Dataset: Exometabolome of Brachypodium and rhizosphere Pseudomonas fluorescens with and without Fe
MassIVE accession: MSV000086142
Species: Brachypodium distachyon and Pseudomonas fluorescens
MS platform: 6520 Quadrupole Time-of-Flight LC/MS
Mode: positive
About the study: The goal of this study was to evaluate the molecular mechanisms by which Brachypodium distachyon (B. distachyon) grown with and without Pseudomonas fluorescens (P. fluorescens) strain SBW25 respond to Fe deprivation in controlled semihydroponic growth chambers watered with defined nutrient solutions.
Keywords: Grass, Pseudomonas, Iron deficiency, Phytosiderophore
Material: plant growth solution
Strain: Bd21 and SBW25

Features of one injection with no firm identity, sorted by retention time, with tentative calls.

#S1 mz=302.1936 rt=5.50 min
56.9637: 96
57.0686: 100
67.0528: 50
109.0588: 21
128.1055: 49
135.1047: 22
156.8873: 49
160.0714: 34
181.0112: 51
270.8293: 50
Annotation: Ion formula probably C15H28NO5+. This scan alone may not settle the call. Much of the strong signal is not assigned to this ion.

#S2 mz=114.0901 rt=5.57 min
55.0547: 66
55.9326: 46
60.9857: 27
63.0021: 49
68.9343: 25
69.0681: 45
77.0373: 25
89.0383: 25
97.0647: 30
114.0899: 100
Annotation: Likely formula C6H11NO ([M+H]+, ion C6H12NO+). Much of the strong signal is not assigned to this ion.

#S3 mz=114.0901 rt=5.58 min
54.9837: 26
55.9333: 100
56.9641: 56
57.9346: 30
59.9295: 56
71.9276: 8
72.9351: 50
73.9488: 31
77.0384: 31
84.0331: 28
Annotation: Likely inorganic or metal-containing ion. Estimated probability 0.80.

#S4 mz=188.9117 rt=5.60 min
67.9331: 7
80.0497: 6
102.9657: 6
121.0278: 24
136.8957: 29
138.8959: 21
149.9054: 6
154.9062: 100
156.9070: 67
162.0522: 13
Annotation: Likely inorganic or metal-containing ion. Estimated probability 0.80.

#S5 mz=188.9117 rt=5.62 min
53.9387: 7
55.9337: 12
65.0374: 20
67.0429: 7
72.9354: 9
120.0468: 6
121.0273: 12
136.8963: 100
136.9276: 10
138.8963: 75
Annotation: Likely inorganic or metal-containing ion. Estimated probability 0.80.

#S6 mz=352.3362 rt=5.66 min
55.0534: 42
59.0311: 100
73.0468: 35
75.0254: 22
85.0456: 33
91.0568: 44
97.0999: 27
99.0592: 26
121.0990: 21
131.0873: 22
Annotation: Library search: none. No confident formula. Fragments with one fitting formula: 97.0999 C7H13+, 55.0534 C4H7+.

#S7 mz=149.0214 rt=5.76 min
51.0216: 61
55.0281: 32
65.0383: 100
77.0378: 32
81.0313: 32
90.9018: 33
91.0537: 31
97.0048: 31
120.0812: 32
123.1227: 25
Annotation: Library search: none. No confident formula. Fragments with one fitting formula: 77.0378 C6H5+, 65.0383 C5H5+, 55.0281 C2H3N2+.

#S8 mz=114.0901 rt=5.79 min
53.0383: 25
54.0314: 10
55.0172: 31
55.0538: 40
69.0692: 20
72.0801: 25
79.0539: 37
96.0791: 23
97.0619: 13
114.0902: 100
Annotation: Likely formula C6H11NO ([M+H]+, ion C6H12NO+). Estimated probability 0.85.
Ranked candidates: Caprolactam, OC1=NCCCCC1 as [M+H]+ 20%; Leucine, CC(C)CC(N)C(=O)O as [M+H-H2O]+ 7%; 3-aminohex-5-en-2-one, C=CCC(N)C(C)=O as [M+H]+ 4%; not listed 69%
Peak assignments: 114.0902 precursor; 96.0791 C6H10N+ (loss of H2O); 79.0539 C6H7+ (loss of H2O + NH3); 72.0801 C4H10N+ (loss of C2H2O); 69.0692 C5H9+ (loss of CH3NO); 55.0538 C4H7+ (loss of C2H5NO); 55.0172 C3H3O+ (loss of C3H9N); 53.0383 C4H5+ (loss of C2H7NO)

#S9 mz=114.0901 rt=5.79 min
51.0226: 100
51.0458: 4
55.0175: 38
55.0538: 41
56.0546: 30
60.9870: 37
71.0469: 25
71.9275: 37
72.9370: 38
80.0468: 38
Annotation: Ion formula probably C6H12NO+. Much of the strong signal is not assigned to this ion.

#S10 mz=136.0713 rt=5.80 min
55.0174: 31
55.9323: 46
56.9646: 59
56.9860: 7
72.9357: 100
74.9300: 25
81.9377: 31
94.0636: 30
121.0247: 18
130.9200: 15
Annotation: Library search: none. No confident formula. Fragments with one fitting formula: 94.0636 C6H8N+, 55.0174 C3H3O+.

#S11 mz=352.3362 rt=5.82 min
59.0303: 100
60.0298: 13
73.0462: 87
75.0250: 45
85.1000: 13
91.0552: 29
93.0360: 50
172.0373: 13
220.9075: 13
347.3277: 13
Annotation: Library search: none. No confident formula. Fragments with one fitting formula: 85.1000 C6H13+.

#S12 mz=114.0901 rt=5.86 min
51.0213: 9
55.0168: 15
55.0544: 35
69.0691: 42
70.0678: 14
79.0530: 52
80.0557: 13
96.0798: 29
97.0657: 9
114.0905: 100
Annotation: Tentatively Caprolactam, OC1=NCCCCC1 (C6H11NO, [M+H]+). Estimated probability 0.69.
Ranked candidates for C6H11NO [M+H]+: Caprolactam, OC1=NCCCCC1 69%; Cyclohexanone oxime, ON=C1CCCCC1 7%; not listed 24%
Peak assignments: 114.0905 precursor; 96.0798 C6H10N+ (loss of H2O); 79.0530 C6H7+ (loss of H2O + NH3); 69.0691 C5H9+ (loss of CH3NO); 55.0544 C4H7+ (loss of C2H5NO); 55.0168 C3H3O+ (loss of C3H9N)

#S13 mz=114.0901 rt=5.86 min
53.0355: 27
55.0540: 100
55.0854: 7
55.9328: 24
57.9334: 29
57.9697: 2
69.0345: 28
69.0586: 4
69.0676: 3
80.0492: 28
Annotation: Likely formula C6H11NO ([M+H]+, ion C6H12NO+). This scan alone may not settle the call. Estimated probability 0.91.
Ranked candidates for C6H11NO [M+H]+: Caprolactam, OC1=NCCCCC1 24%; not listed 76%
Peak assignments: 80.0492 C5H6N+ (loss of CH6O); 55.0540 C4H7+ (loss of C2H5NO)

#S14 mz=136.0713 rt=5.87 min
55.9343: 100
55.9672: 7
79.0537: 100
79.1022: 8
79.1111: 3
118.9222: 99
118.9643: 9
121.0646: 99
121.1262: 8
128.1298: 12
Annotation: Ion formula probably C6H11NNaO+. This ion alone may not settle the call. Much of the strong signal is not assigned to this ion.

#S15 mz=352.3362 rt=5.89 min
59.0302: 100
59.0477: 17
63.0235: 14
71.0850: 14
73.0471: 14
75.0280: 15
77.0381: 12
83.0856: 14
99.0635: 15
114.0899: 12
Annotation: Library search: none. No confident formula. Fragments with one fitting formula: 83.0856 C6H11+, 77.0381 C6H5+, 71.0850 C5H11+, 59.0477 C3H7O+.

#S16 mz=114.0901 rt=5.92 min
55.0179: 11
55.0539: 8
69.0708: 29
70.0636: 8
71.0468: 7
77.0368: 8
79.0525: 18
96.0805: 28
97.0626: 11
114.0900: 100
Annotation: Ion formula C6H12NO+; adduct and structure open. This scan alone may not settle the call.

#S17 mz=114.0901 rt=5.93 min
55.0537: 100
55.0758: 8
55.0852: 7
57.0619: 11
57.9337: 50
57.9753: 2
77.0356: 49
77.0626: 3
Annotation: Ion formula probably C6H12NO+. Much of the strong signal is not assigned to this ion.

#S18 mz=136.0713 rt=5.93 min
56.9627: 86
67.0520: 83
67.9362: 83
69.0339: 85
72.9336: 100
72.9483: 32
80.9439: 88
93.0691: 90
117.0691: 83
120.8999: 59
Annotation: Ion formula probably C6H11NNaO+. This ion alone may not settle the call. Much of the strong signal is not assigned to this ion.

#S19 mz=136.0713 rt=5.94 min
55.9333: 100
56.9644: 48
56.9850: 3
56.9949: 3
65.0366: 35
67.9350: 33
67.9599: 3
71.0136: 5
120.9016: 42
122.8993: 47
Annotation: Ion formula probably C6H11NNaO+. This ion alone may not settle the call. Much of the strong signal is not assigned to this ion.

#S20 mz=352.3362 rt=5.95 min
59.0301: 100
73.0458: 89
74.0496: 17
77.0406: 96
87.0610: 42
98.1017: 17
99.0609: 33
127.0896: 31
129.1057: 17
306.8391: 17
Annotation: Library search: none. No confident formula.

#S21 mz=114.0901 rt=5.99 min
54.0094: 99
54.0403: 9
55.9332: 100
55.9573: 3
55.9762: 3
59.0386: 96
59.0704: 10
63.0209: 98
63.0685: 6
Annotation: Ion formula probably C6H12NO+. Much of the strong signal is not assigned to this ion.

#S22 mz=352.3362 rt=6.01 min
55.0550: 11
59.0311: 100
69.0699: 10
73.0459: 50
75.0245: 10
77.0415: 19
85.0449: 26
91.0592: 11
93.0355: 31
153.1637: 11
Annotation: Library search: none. No confident formula. Fragments with one fitting formula: 69.0699 C5H9+.

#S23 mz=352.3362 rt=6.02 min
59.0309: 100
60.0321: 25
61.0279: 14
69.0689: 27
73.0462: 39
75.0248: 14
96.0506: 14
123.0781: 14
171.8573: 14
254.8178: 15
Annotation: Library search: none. No confident formula. Fragments with one fitting formula: 69.0689 C5H9+, 61.0279 C2H5O2+.

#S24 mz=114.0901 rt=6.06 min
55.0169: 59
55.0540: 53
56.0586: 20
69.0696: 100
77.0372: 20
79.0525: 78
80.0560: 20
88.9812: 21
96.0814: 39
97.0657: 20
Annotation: Ion formula C6H12NO+; adduct and structure open. This scan alone may not settle the call. Estimated probability 0.95.
Peak assignments: 79.0525 C6H7+ (loss of H2O + NH3); 69.0696 C5H9+ (loss of CH3NO); 55.0540 C4H7+ (loss of C2H5NO); 55.0169 C3H3O+ (loss of C3H9N)

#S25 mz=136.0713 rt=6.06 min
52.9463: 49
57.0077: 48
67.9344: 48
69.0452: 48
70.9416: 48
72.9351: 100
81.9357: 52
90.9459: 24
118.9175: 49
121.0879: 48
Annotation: Ion formula probably C6H11NNaO+. This ion alone may not settle the call. Much of the strong signal is not assigned to this ion.

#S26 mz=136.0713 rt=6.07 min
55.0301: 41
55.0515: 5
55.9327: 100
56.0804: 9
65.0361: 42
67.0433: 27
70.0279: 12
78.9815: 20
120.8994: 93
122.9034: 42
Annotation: Ion formula probably C6H11NNaO+. This ion alone may not settle the call. Much of the strong signal is not assigned to this ion.

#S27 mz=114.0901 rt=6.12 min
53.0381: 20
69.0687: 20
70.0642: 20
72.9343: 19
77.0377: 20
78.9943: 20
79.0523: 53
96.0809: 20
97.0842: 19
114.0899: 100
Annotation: Likely formula C6H11NO ([M+H]+, ion C6H12NO+).

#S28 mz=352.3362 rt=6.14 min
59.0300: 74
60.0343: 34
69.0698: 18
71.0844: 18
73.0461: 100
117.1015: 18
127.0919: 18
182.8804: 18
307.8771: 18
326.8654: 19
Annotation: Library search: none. No confident formula. Fragments with one fitting formula: 117.1015 C5H13N2O+, 71.0844 C5H11+, 69.0698 C5H9+.

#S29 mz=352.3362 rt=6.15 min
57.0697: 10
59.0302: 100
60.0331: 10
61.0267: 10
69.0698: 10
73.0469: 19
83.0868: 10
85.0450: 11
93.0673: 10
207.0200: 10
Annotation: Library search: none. No confident formula. Fragments with one fitting formula: 69.0698 C5H9+, 57.0697 C4H9+.

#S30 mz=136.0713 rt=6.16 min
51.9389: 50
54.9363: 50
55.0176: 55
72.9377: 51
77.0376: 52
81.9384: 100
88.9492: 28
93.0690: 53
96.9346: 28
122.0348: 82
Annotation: Ion formula probably C6H11NNaO+. This ion alone may not settle the call. Much of the strong signal is not assigned to this ion.

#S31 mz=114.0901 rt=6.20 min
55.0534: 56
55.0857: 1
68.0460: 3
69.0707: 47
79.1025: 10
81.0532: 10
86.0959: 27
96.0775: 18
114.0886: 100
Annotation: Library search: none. No confident formula. Mass differences fit CO to 86.0959. Fragments with one fitting formula: 86.0959 C5H12N+, 55.0534 C4H7+. Possible markers: 86.0959 (leucine or isoleucine immonium).

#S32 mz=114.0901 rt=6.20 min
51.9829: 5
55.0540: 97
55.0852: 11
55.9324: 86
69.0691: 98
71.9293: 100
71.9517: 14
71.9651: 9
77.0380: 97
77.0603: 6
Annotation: Ion formula probably C6H12NO+. Much of the strong signal is not assigned to this ion.

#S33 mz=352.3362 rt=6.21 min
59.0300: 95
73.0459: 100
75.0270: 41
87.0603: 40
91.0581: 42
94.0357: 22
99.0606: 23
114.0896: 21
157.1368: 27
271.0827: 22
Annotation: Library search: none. No confident formula.

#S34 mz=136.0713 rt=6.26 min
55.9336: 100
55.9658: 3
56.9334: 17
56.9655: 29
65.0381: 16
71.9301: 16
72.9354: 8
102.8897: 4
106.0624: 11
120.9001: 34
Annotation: Ion formula probably C6H11NNaO+. This ion alone may not settle the call. Much of the strong signal is not assigned to this ion.
